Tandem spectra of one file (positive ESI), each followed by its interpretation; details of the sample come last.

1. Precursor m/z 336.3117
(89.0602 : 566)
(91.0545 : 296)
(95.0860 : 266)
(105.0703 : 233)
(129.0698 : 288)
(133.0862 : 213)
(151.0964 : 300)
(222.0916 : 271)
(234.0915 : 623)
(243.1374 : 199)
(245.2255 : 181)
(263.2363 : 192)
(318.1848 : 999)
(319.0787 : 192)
Best ion formula, uncertain: C18H42NO4+. This scan alone may not settle the call. RT = 403 s

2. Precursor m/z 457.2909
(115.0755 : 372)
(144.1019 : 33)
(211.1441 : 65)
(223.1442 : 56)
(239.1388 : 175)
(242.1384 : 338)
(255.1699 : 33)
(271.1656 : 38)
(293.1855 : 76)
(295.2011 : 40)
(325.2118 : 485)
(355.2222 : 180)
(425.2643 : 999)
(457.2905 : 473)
Best ion formula, uncertain: C23H41N2O7+. Estimated probability 0.68. RT = 404 s.
Assigned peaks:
457.2905 precursor
425.2643 C22H37N2O6+
355.2222 C18H31N2O5+
325.2118 C17H29N2O4+
293.1855 C16H25N2O3+
242.1384 C12H20NO4+
239.1388 C12H19N2O3+
223.1442 C12H19N2O2+
211.1441 C11H19N2O2+
115.0755 C6H11O2+

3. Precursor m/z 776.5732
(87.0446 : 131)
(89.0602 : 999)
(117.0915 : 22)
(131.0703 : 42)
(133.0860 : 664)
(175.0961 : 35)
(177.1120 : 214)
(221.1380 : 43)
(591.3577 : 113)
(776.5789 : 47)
Best ion formula, uncertain: C38H82NO14+. Estimated probability 0.50. RT = 404 s.
Assigned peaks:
776.5789 precursor
591.3577 C26H55O14+
221.1380 C10H21O5+
177.1120 C8H17O4+
133.0860 C6H13O3+
131.0703 C6H11O3+
89.0602 C4H9O2+
87.0446 C4H7O2+
Ranked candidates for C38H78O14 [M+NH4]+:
CCCCCCCCCCCCOCCOCCOCCOCCOCCOCCOCCOCCOCCOCCOCCOCCOCCO, p=42%
other, p=58%

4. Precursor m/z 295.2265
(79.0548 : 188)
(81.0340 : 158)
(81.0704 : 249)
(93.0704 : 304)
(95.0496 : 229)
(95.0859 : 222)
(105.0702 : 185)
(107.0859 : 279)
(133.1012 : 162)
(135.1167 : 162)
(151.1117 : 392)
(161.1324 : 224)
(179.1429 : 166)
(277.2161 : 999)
C18H31O3+; most likely C18H30O3 as [M+H]+. No structure assigned. Likely class: Fatty Acyls. Estimated probability 0.97. RT = 406 s.
Assigned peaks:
277.2161 C18H29O2+
179.1429 C12H19O+
161.1324 C12H17+
151.1117 C10H15O+
135.1167 C10H15+
133.1012 C10H13+
107.0859 C8H11+
105.0702 C8H9+
95.0859 C7H11+
95.0496 C6H7O+
93.0704 C7H9+
81.0704 C6H9+
81.0340 C5H5O+
79.0548 C6H7+

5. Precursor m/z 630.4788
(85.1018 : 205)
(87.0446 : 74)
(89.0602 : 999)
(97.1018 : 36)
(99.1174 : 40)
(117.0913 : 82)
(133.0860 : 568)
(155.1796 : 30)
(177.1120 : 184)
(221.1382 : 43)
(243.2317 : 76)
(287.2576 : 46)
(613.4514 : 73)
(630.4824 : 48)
[M+NH4]+ of C31H64O11; a weak lead is CCCCCCCCCCCOCCOCCOCCOCCOCCOCCOCCOCCOCCOCCO or something close to it. Likely class: Organooxygen compounds. Estimated probability 0.58. RT = 406 s.
Assigned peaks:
630.4824 precursor
613.4514 C31H65O11+
287.2576 C17H35O3+
243.2317 C15H31O2+
221.1382 C10H21O5+
177.1120 C8H17O4+
133.0860 C6H13O3+
117.0913 C6H13O2+
89.0602 C4H9O2+
87.0446 C4H7O2+
85.1018 C6H13+
Ranked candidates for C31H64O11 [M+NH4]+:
CCCCCCCCCCCOCCOCCOCCOCCOCCOCCOCCOCCOCCOCCO, p=58%
other, p=42%

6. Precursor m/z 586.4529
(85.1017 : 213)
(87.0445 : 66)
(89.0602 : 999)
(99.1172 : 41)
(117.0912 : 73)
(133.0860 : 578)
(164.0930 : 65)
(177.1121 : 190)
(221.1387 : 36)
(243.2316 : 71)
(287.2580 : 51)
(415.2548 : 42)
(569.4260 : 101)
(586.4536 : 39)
[M+NH4]+ of C29H60O10; a weak lead is CCCCCCCCCCCOCCOCCOCCOCCOCCOCCOCCOCCOCCO or something close to it. Likely class: Organooxygen compounds. Estimated probability 0.60. RT = 408 s.
Assigned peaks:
586.4536 precursor
569.4260 C29H61O10+
415.2548 C18H39O10+
287.2580 C17H35O3+
243.2316 C15H31O2+
177.1121 C8H17O4+
133.0860 C6H13O3+
117.0912 C6H13O2+
99.1172 C7H15+
89.0602 C4H9O2+
87.0445 C4H7O2+
85.1017 C6H13+
Ranked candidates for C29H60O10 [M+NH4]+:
CCCCCCCCCCCOCCOCCOCCOCCOCCOCCOCCOCCOCCO, p=60%
other, p=40%

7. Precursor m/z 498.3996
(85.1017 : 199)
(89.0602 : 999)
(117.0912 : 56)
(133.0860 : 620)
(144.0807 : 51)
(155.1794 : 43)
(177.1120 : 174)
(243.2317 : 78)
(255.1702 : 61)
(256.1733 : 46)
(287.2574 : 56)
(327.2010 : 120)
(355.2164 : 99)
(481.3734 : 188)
[M+NH4]+ of C25H52O8; a weak lead is CCCCCCCCCCCOCCOCCOCCOCCOCCOCCOCCO or something close to it. Estimated probability 0.55. RT = 408 s.
Assigned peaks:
481.3734 C25H53O8+
327.2010 C14H31O8+
243.2317 C15H31O2+
177.1120 C8H17O4+
155.1794 C11H23+
133.0860 C6H13O3+
117.0912 C6H13O2+
89.0602 C4H9O2+
85.1017 C6H13+
Ranked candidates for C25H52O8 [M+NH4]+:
CCCCCCCCCCCOCCOCCOCCOCCOCCOCCOCCO, p=55%
other, p=45%

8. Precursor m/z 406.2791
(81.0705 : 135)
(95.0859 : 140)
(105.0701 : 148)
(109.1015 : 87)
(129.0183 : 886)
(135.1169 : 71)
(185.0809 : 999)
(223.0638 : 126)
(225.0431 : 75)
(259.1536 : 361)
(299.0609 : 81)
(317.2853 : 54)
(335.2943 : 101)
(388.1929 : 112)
[M+NH4]+ of C20H36O7; a weak lead is CCCCCCOC(=O)C(O)(CC(=O)OCCCC)CC(=O)OCCCC or something close to it. Likely class: Carboxylic acids and derivatives. Estimated probability 0.51. RT = 409 s.
Assigned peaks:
259.1536 C13H23O5+
185.0809 C9H13O4+
135.1169 C10H15+
129.0183 C5H5O4+
109.1015 C8H13+
105.0701 C8H9+
95.0859 C7H11+
81.0705 C6H9+
Ranked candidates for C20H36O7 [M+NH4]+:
CCCCCCOC(=O)C(O)(CC(=O)OCCCC)CC(=O)OCCCC, p=8%
CCCCCCOC(=O)CC(O)(CC(=O)OCCCC)C(=O)OCCCC (in silico), p=4%
other, p=88%

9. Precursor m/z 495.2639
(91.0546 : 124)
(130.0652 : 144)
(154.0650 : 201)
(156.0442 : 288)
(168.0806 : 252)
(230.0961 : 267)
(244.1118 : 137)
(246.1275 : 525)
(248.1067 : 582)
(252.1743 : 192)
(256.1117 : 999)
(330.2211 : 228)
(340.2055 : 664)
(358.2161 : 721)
C32H35N2O3+; most likely C32H34N2O3 as [M+H]+. No structure assigned. Estimated probability 0.78. RT = 409 s.
Assigned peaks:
358.2161 C25H28NO+
340.2055 C25H26N+
330.2211 C24H28N+
256.1117 C19H14N+
252.1743 C18H22N+
248.1067 C17H14NO+
246.1275 C18H16N+
244.1118 C18H14N+
230.0961 C17H12N+
168.0806 C12H10N+
156.0442 C10H6NO+
154.0650 C11H8N+
130.0652 C9H8N+
91.0546 C7H7+

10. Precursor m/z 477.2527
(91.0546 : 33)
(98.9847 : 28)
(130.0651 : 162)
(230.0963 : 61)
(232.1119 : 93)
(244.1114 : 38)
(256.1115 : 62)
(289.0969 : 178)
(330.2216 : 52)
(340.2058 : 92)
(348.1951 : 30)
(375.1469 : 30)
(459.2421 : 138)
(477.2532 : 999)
Best ion formula, uncertain: C32H33N2O2+. Another ion of the same compound would help confirm this. Estimated probability 0.73. RT = 409 s.
Assigned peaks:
477.2532 precursor
459.2421 C32H31N2O+
348.1951 C23H26NO2+
340.2058 C25H26N+
330.2216 C24H28N+
289.0969 C18H13N2O2+
256.1115 C19H14N+
244.1114 C18H14N+
232.1119 C17H14N+
230.0963 C17H12N+
130.0651 C9H8N+
91.0546 C7H7+

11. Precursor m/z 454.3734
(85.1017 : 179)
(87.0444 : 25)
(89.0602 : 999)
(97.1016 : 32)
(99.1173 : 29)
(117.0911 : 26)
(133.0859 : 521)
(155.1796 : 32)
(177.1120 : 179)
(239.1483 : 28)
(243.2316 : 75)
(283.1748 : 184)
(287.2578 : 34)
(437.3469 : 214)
[M+NH4]+ of C23H48O7; a weak lead is CCCCCCCCCCCOCCOCCOCCOCCOCCOCCO or something close to it. Likely class: Organooxygen compounds. Estimated probability 0.66. RT = 410 s.
Assigned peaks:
437.3469 C23H49O7+
283.1748 C12H27O7+
243.2316 C15H31O2+
177.1120 C8H17O4+
133.0859 C6H13O3+
89.0602 C4H9O2+
85.1017 C6H13+
Ranked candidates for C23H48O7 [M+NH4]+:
CCCCCCCCCCCOCCOCCOCCOCCOCCOCCO, p=66%
other, p=34%

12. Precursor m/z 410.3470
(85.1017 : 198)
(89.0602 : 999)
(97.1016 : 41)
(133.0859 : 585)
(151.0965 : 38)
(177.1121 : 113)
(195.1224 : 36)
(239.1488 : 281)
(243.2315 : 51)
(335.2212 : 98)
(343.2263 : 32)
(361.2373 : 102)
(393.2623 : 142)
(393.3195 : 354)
[M+NH4]+ of C21H44O6; a weak lead is 2-[2-[2-[2-(2-undecoxyethoxy)ethoxy]ethoxy]ethoxy]ethanol, CCCCCCCCCCCOCCOCCOCCOCCOCCO or something close to it. Estimated probability 0.64. RT = 410 s.
Assigned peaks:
393.3195 C21H45O6+
239.1488 C10H23O6+
97.1016 C7H13+
85.1017 C6H13+
Ranked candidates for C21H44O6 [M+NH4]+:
2-[2-[2-[2-(2-undecoxyethoxy)ethoxy]ethoxy]ethoxy]ethanol, CCCCCCCCCCCOCCOCCOCCOCCOCCO, p=64%
CC(C)CCCCCCCCOCCOCCOCCOCCOCCO, p=5%
other, p=31%

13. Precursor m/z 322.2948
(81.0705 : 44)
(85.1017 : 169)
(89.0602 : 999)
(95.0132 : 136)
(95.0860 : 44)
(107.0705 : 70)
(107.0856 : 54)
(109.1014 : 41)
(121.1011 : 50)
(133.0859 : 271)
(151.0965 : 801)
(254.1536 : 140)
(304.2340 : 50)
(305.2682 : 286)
[M+NH4]+ of C17H36O4; a weak lead is 2-[2-(2-undecoxyethoxy)ethoxy]ethanol, CCCCCCCCCCCOCCOCCOCCO or something close to it. Estimated probability 0.66. RT = 412 s.
Assigned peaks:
305.2682 C17H37O4+
151.0965 C6H15O4+
121.1011 C9H13+
109.1014 C8H13+
107.0856 C8H11+
107.0705 C4H11O3+
95.0860 C7H11+
85.1017 C6H13+
81.0705 C6H9+
Ranked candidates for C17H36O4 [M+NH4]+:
2-[2-(2-undecoxyethoxy)ethoxy]ethanol, CCCCCCCCCCCOCCOCCOCCO, p=66%
2-[2-[2-(9-methyldecoxy)ethoxy]ethoxy]ethanol, CC(C)CCCCCCCCOCCOCCOCCO, p=7%
other, p=27%

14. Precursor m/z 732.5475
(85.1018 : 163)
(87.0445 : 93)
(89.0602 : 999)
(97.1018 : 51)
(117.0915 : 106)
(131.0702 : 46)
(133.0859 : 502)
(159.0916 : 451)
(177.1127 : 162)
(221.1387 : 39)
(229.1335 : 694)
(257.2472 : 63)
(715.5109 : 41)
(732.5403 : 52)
[M+NH4]+ of C36H74O13; a weak lead is CCCCCCCCCCCCOCCOCCOCCOCCOCCOCCOCCOCCOCCOCCOCCOCCO or something close to it. Estimated probability 0.51. RT = 414 s.
Assigned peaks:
732.5403 precursor
257.2472 C16H33O2+
177.1127 C8H17O4+
133.0859 C6H13O3+
131.0702 C6H11O3+
117.0915 C6H13O2+
97.1018 C7H13+
89.0602 C4H9O2+
87.0445 C4H7O2+
85.1018 C6H13+
Ranked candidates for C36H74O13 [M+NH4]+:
CCCCCCCCCCCCOCCOCCOCCOCCOCCOCCOCCOCCOCCOCCOCCOCCO, p=51%
other, p=49%

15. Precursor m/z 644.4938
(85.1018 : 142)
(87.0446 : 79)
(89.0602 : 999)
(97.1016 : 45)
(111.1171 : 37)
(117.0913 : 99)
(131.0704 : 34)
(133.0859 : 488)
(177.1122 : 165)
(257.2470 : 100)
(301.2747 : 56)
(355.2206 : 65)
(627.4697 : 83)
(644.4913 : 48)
[M+NH4]+ of C32H66O11; a weak lead is CCCCCCCCCCCCOCCOCCOCCOCCOCCOCCOCCOCCOCCOCCO or something close to it. Estimated probability 0.66. RT = 415 s.
Assigned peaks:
644.4913 precursor
627.4697 C32H67O11+
301.2747 C18H37O3+
257.2470 C16H33O2+
177.1122 C8H17O4+
133.0859 C6H13O3+
117.0913 C6H13O2+
97.1016 C7H13+
89.0602 C4H9O2+
87.0446 C4H7O2+
85.1018 C6H13+
Ranked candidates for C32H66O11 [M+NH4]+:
CCCCCCCCCCCCOCCOCCOCCOCCOCCOCCOCCOCCOCCOCCO, p=66%
CC(C)CC(C)CC(CC(C)C)OCCOCCOCCOCCOCCOCCOCCOCCOCCOCCO, p=3%
other, p=31%

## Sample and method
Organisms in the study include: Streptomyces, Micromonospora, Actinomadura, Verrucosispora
Instrument: Q Exactive
Sample metadata: extract: ethyl acetate; medium: medium A1; strain: PTE-025; method: Q Exactive, C18, positive mode; time: 7 days; material: bacterial culture crude extract
Project: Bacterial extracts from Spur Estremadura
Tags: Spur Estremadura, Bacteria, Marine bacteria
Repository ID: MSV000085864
